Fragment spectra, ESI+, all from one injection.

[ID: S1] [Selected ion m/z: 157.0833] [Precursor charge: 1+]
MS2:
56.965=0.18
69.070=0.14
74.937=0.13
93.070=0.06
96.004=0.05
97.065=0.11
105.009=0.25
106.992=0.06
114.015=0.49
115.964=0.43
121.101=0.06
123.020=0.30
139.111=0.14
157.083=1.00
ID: Tentative composition C6H14NaO3+. A better scan would help confirm this. Much of the strong signal is not assigned to this ion. It comes off at 542 s.

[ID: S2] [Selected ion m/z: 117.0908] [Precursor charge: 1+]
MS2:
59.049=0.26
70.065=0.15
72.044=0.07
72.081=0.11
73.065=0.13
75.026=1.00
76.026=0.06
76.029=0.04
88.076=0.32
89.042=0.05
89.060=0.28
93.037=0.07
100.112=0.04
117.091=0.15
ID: Neutral losses: C2H4 to 89.060. Small ions: 89.060 C4H9O2+, 88.076 C4H10NO+, 72.081 C4H10N+, 72.044 C3H6NO+, 70.065 C4H8N+, 59.049 C3H7O+. Often a marker: 89.060 (polyethylene glycol unit), 70.065 (proline immonium); isomers are possible. No formula scored well. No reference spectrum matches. It comes off at 542 s.

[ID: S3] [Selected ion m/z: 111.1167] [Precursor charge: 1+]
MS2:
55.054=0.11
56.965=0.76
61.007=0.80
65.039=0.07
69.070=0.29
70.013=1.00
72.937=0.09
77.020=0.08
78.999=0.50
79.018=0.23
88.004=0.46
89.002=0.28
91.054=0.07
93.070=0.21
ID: Tentative composition C8H15+. May be an in-source fragment. Much of the strong signal is not assigned to this ion. It comes off at 543 s.

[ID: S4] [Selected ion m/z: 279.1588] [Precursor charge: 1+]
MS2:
57.070=0.06 C4H9+
147.044=0.03
149.023=1.00 C8H5O3+ (loss of C8H18O)
150.027=0.04
162.031=0.03
176.047=0.09
187.039=0.13
191.034=0.05
203.034=0.02
203.070=0.01
245.080=0.03
247.061=0.02
262.083=0.02
263.091=0.23
ID: [M+H]+ of C16H22O4; a weak lead is Dibutyl phthalate, CCCCOC(=O)c1ccccc1C(=O)OCCCC or something close to it. Likely class: Benzene and substituted derivatives. Confidence 0.63. It comes off at 543 s.
Candidates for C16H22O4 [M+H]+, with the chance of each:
- 43% Dibutyl phthalate, CCCCOC(=O)c1ccccc1C(=O)OCCCC
- 16% Butyl isobutyl phthalate, CCCCOC(=O)c1ccccc1C(=O)OCC(C)C
- 4% Diisobutyl phthalate, CC(C)COC(=O)c1ccccc1C(=O)OCC(C)C
- 4% Octyl hydrogen phthalate, CCCCCCCCOC(=O)c1ccccc1C(=O)O
- 33% not listed

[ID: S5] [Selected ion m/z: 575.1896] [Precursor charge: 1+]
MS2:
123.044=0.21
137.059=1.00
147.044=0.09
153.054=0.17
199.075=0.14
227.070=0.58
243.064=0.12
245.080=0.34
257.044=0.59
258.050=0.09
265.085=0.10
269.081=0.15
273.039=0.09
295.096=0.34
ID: Formula candidates: C32H31O10+, score 0.16. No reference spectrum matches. It comes off at 544 s.

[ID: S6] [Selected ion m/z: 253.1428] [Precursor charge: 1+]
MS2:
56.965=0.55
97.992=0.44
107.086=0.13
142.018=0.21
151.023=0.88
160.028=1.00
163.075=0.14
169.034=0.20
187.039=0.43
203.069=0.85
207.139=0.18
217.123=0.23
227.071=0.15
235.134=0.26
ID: Tentative composition C14H21O4+. A better scan would help confirm this. Much of the strong signal is not assigned to this ion. It comes off at 544 s.

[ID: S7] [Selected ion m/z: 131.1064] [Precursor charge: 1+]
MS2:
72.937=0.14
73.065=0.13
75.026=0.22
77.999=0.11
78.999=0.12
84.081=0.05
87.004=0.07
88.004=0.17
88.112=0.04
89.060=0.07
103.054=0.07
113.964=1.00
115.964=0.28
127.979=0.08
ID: Tentative composition C7H15O2+. A better scan would help confirm this. Much of the strong signal is not assigned to this ion. It comes off at 545 s.

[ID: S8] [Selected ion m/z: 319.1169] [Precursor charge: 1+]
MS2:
123.044=0.58 C7H7O2+ (loss of C10H12O4)
131.048=0.21 C9H7O+ (loss of C8H12O5)
137.060=0.25 C8H9O2+ (loss of C9H10O4)
149.060=0.46 C9H9O2+ (loss of C8H10O4)
151.039=0.71 C8H7O3+ (loss of C9H12O3)
153.054=0.18 C8H9O3+ (loss of C9H10O3)
163.075=0.15 C10H11O2+ (loss of C7H8O4)
167.034=0.84 C8H7O4+ (loss of C9H12O2)
167.070=0.28 C9H11O3+ (loss of C8H8O3)
177.054=1.00 C10H9O3+ (loss of C7H10O3)
179.070=0.42 C10H11O3+ (loss of C7H8O3)
241.049=0.31 C14H9O4+ (loss of C3H10O2)
245.080=0.42 C14H13O4+ (loss of C3H6O2)
273.076=0.35 C15H13O5+ (loss of C2H6O)
ID: C17H19O6+; most likely C17H18O6 as [M+H]+. No structure assigned. Confidence 0.83. It comes off at 546 s.
Candidates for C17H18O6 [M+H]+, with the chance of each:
- 5% COC1(Cc2ccc(O)c(O)c2)COc2cc(O)ccc2C1O
- 5% COC1=CC(C(=O)CC(=O)c2ccc(O)c(OC)c2)=CCC1O
- 90% not listed

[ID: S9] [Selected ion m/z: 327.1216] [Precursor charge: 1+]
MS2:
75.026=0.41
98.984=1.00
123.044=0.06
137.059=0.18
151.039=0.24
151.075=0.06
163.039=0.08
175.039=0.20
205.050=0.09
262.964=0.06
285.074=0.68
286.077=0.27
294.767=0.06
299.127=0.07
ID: Ion formula C19H19O5+; adduct and structure open. A better scan would help confirm this. It comes off at 547 s.

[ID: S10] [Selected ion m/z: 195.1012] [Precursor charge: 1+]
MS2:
71.013=0.13 C3H3O2+ (loss of C8H12O)
81.033=1.00 C5H5O+ (loss of C6H10O2)
89.060=0.12
109.028=0.29 C6H5O2+ (loss of C5H10O)
113.964=0.21
123.044=0.08 C7H7O2+ (loss of C4H8O)
145.028=0.08
149.059=0.08 C9H9O2+ (loss of C2H6O)
153.054=0.41 C8H9O3+ (loss of C3H6)
163.075=0.26 C10H11O2+ (loss of CH4O)
177.055=0.19
177.090=0.11 C11H13O2+ (loss of H2O)
180.078=0.08
195.102=0.16 C11H15O3+ precursor
ID: C11H15O3+; most likely C11H14O3 as [M+H]+. No structure assigned. Confidence 0.75. It comes off at 548 s.

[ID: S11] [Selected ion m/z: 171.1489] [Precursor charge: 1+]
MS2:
69.070=0.16 C5H9+ (loss of C4H10N2O)
72.044=0.43 C3H6NO+ (loss of C6H13N)
83.085=0.09 C6H11+ (loss of C3H8N2O)
89.071=0.55 C3H9N2O+ (loss of C6H10)
93.070=0.10 C7H9+ (loss of C2H10N2O)
107.085=0.18 C8H11+ (loss of CH8N2O)
109.101=0.05 C8H13+ (loss of CH6N2O)
111.080=0.15 C7H11O+ (loss of C2H8N2)
125.096=0.12 C8H13O+ (loss of CH6N2)
130.966=0.12
135.117=0.10
153.055=0.10
153.091=0.05
171.149=1.00 C9H19N2O+ precursor
ID: [M+H]+ of C9H18N2O; a weak lead is 3-Cyclohexyl-1,1-dimethylurea, CN(C)C(=O)NC1CCCCC1 or something close to it. A better scan would help confirm this. Confidence 0.51. It comes off at 548 s.
Candidates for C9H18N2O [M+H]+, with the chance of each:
- 34% 3-Cyclohexyl-1,1-dimethylurea, CN(C)C(=O)NC1CCCCC1
- 66% not listed

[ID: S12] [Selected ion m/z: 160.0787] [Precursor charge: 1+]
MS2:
56.942=0.04
74.042=0.16
75.026=0.64 C3H7S+ (loss of C4H7NO)
92.052=0.58 C3H10NS+ (loss of C4H4O)
95.085=0.07 C7H11+ (loss of H3NOS)
97.968=0.07
101.060=0.06
105.070=0.14
113.964=0.41
114.091=0.04
118.032=1.00 C4H8NOS+ (loss of C3H6)
133.064=0.45
136.042=0.17
141.959=0.04
ID: Tentative composition C7H14NOS+. Confidence 0.57. It comes off at 548 s.

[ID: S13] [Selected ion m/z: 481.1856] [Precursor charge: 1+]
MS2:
121.028=0.02
137.023=0.02
137.060=1.00 C8H9O2+
138.063=0.04
151.039=0.15 C8H7O3+
161.060=0.03
169.049=0.02
221.060=0.02
253.086=0.02
263.091=0.09 C14H15O5+
265.086=0.10 C17H13O3+
277.085=0.02
285.111=0.09 C17H17O4+ (loss of C10H12O4)
297.112=0.11 C18H17O4+ (loss of C9H12O4)
ID: Tentative composition C27H29O8+. Confidence 0.86. It comes off at 549 s.

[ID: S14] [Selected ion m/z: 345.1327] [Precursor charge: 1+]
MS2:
75.026=0.58
123.044=0.27 C7H7O2+
137.060=1.00 C8H9O2+
143.048=0.05 C10H7O+
151.075=0.07 C9H11O2+ (loss of C10H10O4)
153.054=0.05 C8H9O3+ (loss of C11H12O3)
161.060=0.18 C10H9O2+ (loss of C9H12O4)
177.055=0.08 C10H9O3+ (loss of C9H12O3)
193.050=0.16 C10H9O4+ (loss of C9H12O2)
203.071=0.08 C12H11O3+ (loss of C7H10O3)
205.086=0.24 C12H13O3+ (loss of C7H8O3)
269.081=0.18 C16H13O4+ (loss of C3H8O2)
286.220=0.28
304.231=0.15
ID: C19H21O6+; most likely C19H20O6 as [M+H]+. No structure assigned. Confidence 0.80. It comes off at 550 s.

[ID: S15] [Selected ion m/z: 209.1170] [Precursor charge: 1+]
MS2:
59.049=0.45 C3H7O+ (loss of C9H10O2)
84.960=1.00
95.049=0.29 C6H7O+ (loss of C6H10O2)
109.065=0.85 C7H9O+ (loss of C5H8O2)
121.065=0.30 C8H9O+ (loss of C4H8O2)
121.101=0.24 C9H13+ (loss of C3H4O3)
125.986=0.23
149.060=0.38 C9H9O2+ (loss of C3H8O)
153.091=0.21 C9H13O2+ (loss of C3H4O)
162.031=0.24
163.111=0.37 C11H15O+ (loss of CH2O2)
167.070=0.33 C9H11O3+ (loss of C3H6)
177.054=0.30
191.070=0.24
ID: C12H17O3+; most likely C12H16O3 as [M+H]+. No structure assigned. Confidence 0.72. It comes off at 550 s.

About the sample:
Organisms in the study include: Bacteria, Fungi
Acquired on: Q Exactive Plus
Study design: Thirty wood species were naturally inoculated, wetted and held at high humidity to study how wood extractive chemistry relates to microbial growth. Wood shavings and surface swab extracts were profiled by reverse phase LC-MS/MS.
Extract: 50% methanol soak
Material: wood shavings extract
Method: reverse phase LC-MS/MS, Q Exactive Plus
Dataset: Chemical composition of material extractives influences microbial growth and dynamics on wetted wood materials
